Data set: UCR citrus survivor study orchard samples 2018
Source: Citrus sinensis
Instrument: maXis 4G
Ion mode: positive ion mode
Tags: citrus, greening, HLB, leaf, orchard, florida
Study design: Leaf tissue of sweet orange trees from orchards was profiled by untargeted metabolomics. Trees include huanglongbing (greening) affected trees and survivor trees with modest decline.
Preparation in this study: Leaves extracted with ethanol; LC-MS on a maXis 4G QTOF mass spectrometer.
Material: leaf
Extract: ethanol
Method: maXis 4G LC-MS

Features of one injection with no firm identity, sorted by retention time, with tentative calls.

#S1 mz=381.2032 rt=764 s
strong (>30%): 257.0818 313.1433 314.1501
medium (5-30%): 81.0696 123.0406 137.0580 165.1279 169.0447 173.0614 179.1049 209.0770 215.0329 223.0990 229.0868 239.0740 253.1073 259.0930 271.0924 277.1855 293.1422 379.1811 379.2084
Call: Tentative composition C22H30NaO4+.

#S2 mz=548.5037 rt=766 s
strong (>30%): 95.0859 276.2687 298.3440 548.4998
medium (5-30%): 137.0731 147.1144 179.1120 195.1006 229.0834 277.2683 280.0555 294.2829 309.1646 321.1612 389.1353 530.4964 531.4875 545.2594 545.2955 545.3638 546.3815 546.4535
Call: By mass alone: 95.0859 C7H11+. Formula: undetermined. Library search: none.

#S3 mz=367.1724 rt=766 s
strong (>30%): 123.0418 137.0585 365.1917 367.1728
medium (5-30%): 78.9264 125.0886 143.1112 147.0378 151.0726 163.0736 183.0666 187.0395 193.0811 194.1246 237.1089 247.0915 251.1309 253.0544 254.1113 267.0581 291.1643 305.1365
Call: Tentative composition C17H28NaO7+. The call may need more than this one scan.

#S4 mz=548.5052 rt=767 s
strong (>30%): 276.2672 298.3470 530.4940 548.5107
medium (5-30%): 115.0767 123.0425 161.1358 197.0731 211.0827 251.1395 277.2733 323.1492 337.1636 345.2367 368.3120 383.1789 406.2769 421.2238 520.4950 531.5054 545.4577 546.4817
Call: Neutral losses: H2O to 530.4940. Formula candidates: C35H66NO3+ (score 0.57, explains 27%). Top candidate: [M+H]+ of C35H65NO3. If C35H66NO3+: fragment formulas: 530.4940 C35H64NO2+, 298.3470 C20H44N+, 276.2672 C19H34N+. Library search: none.

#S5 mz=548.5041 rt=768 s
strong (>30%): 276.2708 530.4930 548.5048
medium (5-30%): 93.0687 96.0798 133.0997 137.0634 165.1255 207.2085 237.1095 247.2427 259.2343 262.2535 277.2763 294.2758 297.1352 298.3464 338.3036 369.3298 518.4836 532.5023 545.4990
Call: C35H66NO3+; most likely C35H65NO3 as [M+H]+. No structure assigned.

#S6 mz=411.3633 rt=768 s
strong (>30%): 121.0646 [C8H9O+] 411.3623 [precursor]
medium (5-30%): 81.0693 [C6H9+] 83.0860 [C6H11+] 95.0854 [C7H11+] 97.0646 [C6H9O+] 97.1024 109.0650 [C7H9O+] 137.0541 137.1341 147.0805 [C10H11O+] 150.1367 161.0945 161.1358 181.0765 223.0921 237.1153 259.2478 277.1339 351.1790 409.2224 409.3801
Call: C29H47O+; most likely C29H46O as [M+H]+. No structure assigned. A better scan would help confirm this.

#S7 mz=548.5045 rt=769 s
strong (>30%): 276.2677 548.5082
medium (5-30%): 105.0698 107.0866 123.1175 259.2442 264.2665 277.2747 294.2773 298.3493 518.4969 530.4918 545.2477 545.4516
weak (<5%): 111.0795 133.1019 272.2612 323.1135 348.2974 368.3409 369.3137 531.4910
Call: Neutral losses: H2O to 530.4918. Formula candidates: C35H66NO3+ (score 0.64, explains 28%). Top candidate: [M+H]+ of C35H65NO3. If C35H66NO3+: main product ions: 530.4918 C35H64NO2+, 276.2677 C19H34N+, 133.1019 C10H13+, 123.1175 C9H15+, 111.0795 C7H11O+, 105.0698 C8H9+. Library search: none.

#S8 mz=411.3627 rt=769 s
strong (>30%): 121.0646 [C8H9O+]
medium (5-30%): 81.0699 [C6H9+] 83.0846 [C6H11+] 95.0849 [C7H11+] 97.1033 109.1009 [C8H13+] 111.1182 122.0694 135.0829 137.1332 [C10H17+] 147.0814 151.1479 [C11H19+] 159.0816 161.0958 [C11H13O+] 175.1093 187.1101 189.1288 257.1914 409.1836 409.2224 411.3630 [precursor]
weak (<5%): 133.0659
Call: Tentative composition C29H47O+. A better scan would help confirm this.

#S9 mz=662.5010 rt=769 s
strong (>30%): 136.0618 [C5H6N5+] 662.5013 [precursor]
medium (5-30%): 137.0658
weak (<5%): 119.0364 123.0443 234.1155 285.9703 301.0591 341.1580 345.2372 384.1584 415.1960 445.0941 498.3170 499.3145 581.4635 602.5065 659.3351 659.4466 659.5242 660.4223 660.4678
Call: C40H64N5O3+; most likely C40H63N5O3 as [M+H]+. No structure assigned. A better scan would help confirm this.
Possible structures for C40H63N5O3 [M+H]+ (probability): adenosylhopane, CC(CCC1OC(n2cnc3c(N)ncnc32)C(O)C1O)C1CCC2(C)C1CCC1(C)C2CCC2C3(C)CCCC(C)(C)C3CCC21C, p=24%; CC(CCC1OC(n2cnc3c(N)ncnc32)C(O)C1O)C1CC2CCC3(C)C(CCC4C5(C)CCCC(C)(C)C5CCC43C)C2(C)C1, p=15%; other, p=61%

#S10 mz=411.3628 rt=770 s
strong (>30%): 121.0647 [C8H9O+] 411.3630 [precursor]
medium (5-30%): 85.1011 [C6H13+] 95.0845 [C7H11+] 97.1001 [C7H13+] 111.1163 [C8H15+] 122.0685 135.0821 137.1318 [C10H17+] 147.0808 [C10H11O+] 161.0957 [C11H13O+] 165.1648 179.1800 [C13H23+] 215.1430 [C15H19O+]
weak (<5%): 81.0699 99.1172 [C7H15+] 123.1172 [C9H15+] 151.1475 [C11H19+] 201.1296 271.2049 313.2568 409.2110
Call: C29H47O+; most likely C29H46O as [M+H]+. No structure assigned.

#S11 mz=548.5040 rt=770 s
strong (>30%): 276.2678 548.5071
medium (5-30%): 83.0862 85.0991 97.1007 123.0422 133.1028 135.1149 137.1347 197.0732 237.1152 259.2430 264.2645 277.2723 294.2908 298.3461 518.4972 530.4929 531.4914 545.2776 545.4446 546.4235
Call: Neutral losses: H2O to 530.4929. Formula candidates: C35H66NO3+ (score 0.89, explains 47%). Top candidate: [M+H]+ of C35H65NO3. If C35H66NO3+: fragment formulas: 530.4929 C35H64NO2+, 298.3461 C20H44N+, 276.2678 C19H34N+, 259.2430 C19H31+, 97.1007 C7H13+, 83.0862 C6H11+. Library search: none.

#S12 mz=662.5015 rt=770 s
strong (>30%): 136.0616 [C5H6N5+] 662.5003 [precursor]
weak (<5%): 121.0271 123.0408 137.0611 183.2112 193.0898 197.0766 243.1780 261.1881 271.1109 326.2730 345.2513 347.2534 353.1216 433.3564 498.3305 659.4366 659.5433 660.3302 660.4779 660.5462
Call: Tentative composition C40H64N5O3+.

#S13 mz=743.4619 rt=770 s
strong (>30%): 148.9979 [C2H7NaO4P+] 743.4606 [precursor]
medium (5-30%): 123.0798 [C8H11O+] 161.1334 167.0080 [C2H9NaO5P+] 217.1166 229.0853 [C14H13O3+] 301.2075 337.1628 427.1877 [C21H32O7P+] 437.2382 465.2387 617.4418 741.3727 741.5923
weak (<5%): 103.0410 111.0453 193.0811 201.0582 425.2396 595.4757 601.5054
Call: Tentative composition C41H69NaO8P+. A better scan would help confirm this.
Possible structures for C41H69O8P [M+Na]+ (probability): CCC=CCC=CCC=CCC=CCCC(=O)OC(COC(=O)CCCCCCCCCC=CCC=CCCCCC)COP(=O)(O)OCC, p=9%; CCC=CCC=CCC=CCC=CCCCCCCC(=O)OC(COC(=O)CCCCCCCC=CCC=CCCC)COP(=O)(O)OCC, p=8%; CCC=CCC=CCC=CCC=CCC=CCCCC(=O)OC(COC(=O)CCCCCCCC=CCCCCCC)COP(=O)(O)OCC, p=7%; CCC=CCC=CCC=CCC=CCC=CCCCCCC(=O)OC(COC(=O)CCCCCCCC=CCCCC)COP(=O)(O)OCC, p=7%; CCC=CCC=CCC=CCC=CCCCCC(=O)OC(COC(=O)CCCCCCCC=CCC=CCCCCC)COP(=O)(O)OCC, p=7%; other, p=62%

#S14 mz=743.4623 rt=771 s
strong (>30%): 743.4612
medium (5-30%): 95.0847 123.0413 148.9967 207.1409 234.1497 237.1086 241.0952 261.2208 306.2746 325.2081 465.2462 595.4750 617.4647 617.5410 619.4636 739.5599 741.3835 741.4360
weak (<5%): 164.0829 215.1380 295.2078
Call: Tentative composition C41H69NaO8P+.

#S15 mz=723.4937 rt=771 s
strong (>30%): 148.9980 [C2H7NaO4P+] 595.4722 [C32H68O7P+] 596.4760 723.4926 [precursor]
medium (5-30%): 79.0545 [C6H7+] 93.0695 [C7H9+] 121.1000 123.1179 133.1022 135.1162 [C10H15+] 155.0154 159.1126 167.0045 237.1160 261.2213 [C18H29O+] 597.4857 598.4852 599.4926 685.4329 686.4432 720.4360 721.4796
Call: Tentative composition C39H73NaO8P+.
Possible structures for C39H73O8P [M+Na]+ (probability): 1-palmitoyl-2-linoleoyl-glycero-3-phosphoethanol, CCCCCC=CCC=CCCCCCCCC(=O)OC(COC(=O)CCCCCCCCCCCCCCC)COP(=O)(O)OCC, p=27%; CCCCCC=CCC=CCCCCCCCC(=O)OCC(COP(=O)(O)OCC)OC(=O)CCCCCCCCCCCCCCC, p=8%; CCCCCC=CCC=CCCCCCCCC(=O)OC(COC(=O)C(C)CCCCCCCCCCCCC)COP(=O)(O)OCC, p=4%; CCCCCC=CCC=CCCCCCCCCCC(=O)OC(COC(=O)CCCCCCCCCCCCC)COP(=O)(O)OCC, p=3%; other, p=58%

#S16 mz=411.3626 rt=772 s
strong (>30%): 121.0644 [C8H9O+] 411.3611 [precursor]
medium (5-30%): 83.0855 [C6H11+] 85.1022 97.1004 [C7H13+] 109.1003 [C8H13+] 111.1172 [C8H15+] 121.0315 122.0690 123.1183 125.1332 [C9H17+] 135.0782 137.1313 147.0807 [C10H11O+] 161.0966 [C11H13O+] 165.1644 [C12H21+] 175.1122 [C12H15O+] 215.1423 [C15H19O+] 313.2545 409.1802 409.2193 409.3441
Call: Tentative composition C29H47O+.
Possible structures for C29H46O [M+H]+ (probability): CCC(CCC(C)C1CCC2C3CC=C4CC(=O)C=CC4(C)C3CCC12C)C(C)C, p=30%; 5DFB5B8A-B23B-476A-A16D-E3081D5A7195, CCC(CCC(C)C1CCC2C3CCC4=CC=CC(=O)C4(C)C3CCC12C)C(C)C, p=4%; other, p=66%

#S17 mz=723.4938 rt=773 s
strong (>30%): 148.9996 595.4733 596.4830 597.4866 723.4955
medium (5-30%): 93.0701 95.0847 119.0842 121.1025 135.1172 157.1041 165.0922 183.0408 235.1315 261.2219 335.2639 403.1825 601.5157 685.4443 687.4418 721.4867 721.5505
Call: Tentative composition C39H73NaO8P+. A better scan would help confirm this.

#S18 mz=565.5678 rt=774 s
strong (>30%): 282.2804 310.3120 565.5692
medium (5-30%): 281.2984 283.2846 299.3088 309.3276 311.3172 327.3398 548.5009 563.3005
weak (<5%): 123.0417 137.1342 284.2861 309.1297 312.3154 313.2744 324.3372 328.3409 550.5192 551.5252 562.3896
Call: Composition C36H73N2O2+; not identified further. A better scan would help confirm this.

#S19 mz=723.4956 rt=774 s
strong (>30%): 148.9982 [C2H7NaO4P+] 595.4709 596.4723 723.4929 [precursor]
medium (5-30%): 91.0565 93.0705 [C7H9+] 121.1001 [C9H13+] 135.1184 150.0025 161.1321 [C12H17+] 177.1651 183.0383 335.2641 575.5073 597.4781 598.4836 601.5225 685.4465 721.3671 721.4119 721.4778 721.5309
Call: Tentative composition C39H73NaO8P+. A better scan would help confirm this.
Possible structures for C39H73O8P [M+Na]+ (probability): 1-palmitoyl-2-linoleoyl-glycero-3-phosphoethanol, CCCCCC=CCC=CCCCCCCCC(=O)OC(COC(=O)CCCCCCCCCCCCCCC)COP(=O)(O)OCC, p=5%; CCCCCC=CCC=CCCCCCCCCCC(=O)OC(COC(=O)CCCCCCCCCCCCC)COP(=O)(O)OCC, p=4%; CCCCCC=CCC=CCCCCCCCCCCCC(=O)OC(COC(=O)CCCCCCCCCCC)COP(=O)(O)OCC, p=3%; CCCCCCC=CCC=CCCCCCCCC(=O)OC(COC(=O)CCCCCCCCCCCCCC)COP(=O)(O)OCC, p=3%; CCCCCCC=CCC=CCCCCCCCCCC(=O)OC(COC(=O)CCCCCCCCCCCC)COP(=O)(O)OCC, p=3%; other, p=82%

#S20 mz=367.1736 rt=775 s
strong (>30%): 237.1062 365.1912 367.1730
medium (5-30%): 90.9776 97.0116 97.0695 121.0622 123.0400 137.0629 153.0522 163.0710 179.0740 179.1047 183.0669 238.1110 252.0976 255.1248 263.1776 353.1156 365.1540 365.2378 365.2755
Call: Tentative composition C17H28NaO7+. The call may need more than this one scan. Much of the strong signal is not assigned to this ion.

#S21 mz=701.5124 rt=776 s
strong (>30%): 575.5045 [C37H67O4+]
medium (5-30%): 95.0842 195.1029 197.0762 245.1866 295.1548 [C16H23O5+] 397.1982 [C17H34O8P+] 573.4842 574.5236 576.5053 577.5045 698.6121 698.6451 699.4056 699.4813 699.5475
weak (<5%): 85.0999 97.1016 [C7H13+] 161.1326 [C12H17+] 369.1839 485.3235 [C23H50O8P+] 541.3224
Call: C39H74O8P+; most likely C39H73O8P as [M+H]+. No structure assigned. Class: Glycerophospholipids.
Possible structures for C39H73O8P [M+H]+ (probability): 1-palmitoyl-2-linoleoyl-glycero-3-phosphoethanol, CCCCCC=CCC=CCCCCCCCC(=O)OC(COC(=O)CCCCCCCCCCCCCCC)COP(=O)(O)OCC, p=20%; CCCC=CCCCCCCCC(=O)OCC(COP(=O)(O)OCC)OC(=O)CCCCCCCCCC=CCCCCCCCCC, p=6%; CCCCC=CCCCCCCCC(=O)OCC(COP(=O)(O)OCC)OC(=O)CCCCCCCCCC=CCCCCCCCC, p=4%; CCCCCCCC=CCCCCCCCC(=O)OCC(COP(=O)(O)OCC)OC(=O)CCCCCCCC=CCCCCCCC, p=4%; CCCCC=CCC=CCCCCCCCC(=O)OC(COC(=O)CCCCCCCCCCCCCCCC)COP(=O)(O)OCC, p=3%; other, p=63%

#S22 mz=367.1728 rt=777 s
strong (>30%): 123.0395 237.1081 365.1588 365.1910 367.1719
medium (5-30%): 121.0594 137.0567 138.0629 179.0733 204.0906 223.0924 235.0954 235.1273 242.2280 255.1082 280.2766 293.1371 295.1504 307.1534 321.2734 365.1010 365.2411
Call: Tentative composition C17H28NaO7+. The call may need more than this one scan.
